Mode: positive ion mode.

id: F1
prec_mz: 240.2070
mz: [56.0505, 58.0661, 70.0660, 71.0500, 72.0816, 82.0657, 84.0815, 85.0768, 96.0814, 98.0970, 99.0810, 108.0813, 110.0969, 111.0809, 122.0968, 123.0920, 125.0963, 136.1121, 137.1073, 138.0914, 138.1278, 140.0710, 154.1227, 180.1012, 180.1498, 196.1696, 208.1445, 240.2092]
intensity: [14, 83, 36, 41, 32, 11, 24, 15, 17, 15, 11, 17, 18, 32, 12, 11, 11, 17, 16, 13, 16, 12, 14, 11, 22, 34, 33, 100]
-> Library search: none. Candidate ion formulas, none certain: C13H26N3O+ 0.45. Small ions: 71.0500 C4H7O+, 70.0660 C4H8N+, 58.0661 C3H8N+. Commonly read as 70.0660 (proline immonium), though other structures fit. The spectrum may be mixed. Elutes at 19.3 min. CE 40.

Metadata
Organism: Mus musculus
Mass spectrometer: Thermo Q Exactive Plus Orbitrap
Run details: method: positive ion mode, reversed phase C18; time: 8 weeks post-surgery; material: heart; genotype: Fgf21 floxed control (wild type); treatment: sham surgery (control); surgery: Sham
Study: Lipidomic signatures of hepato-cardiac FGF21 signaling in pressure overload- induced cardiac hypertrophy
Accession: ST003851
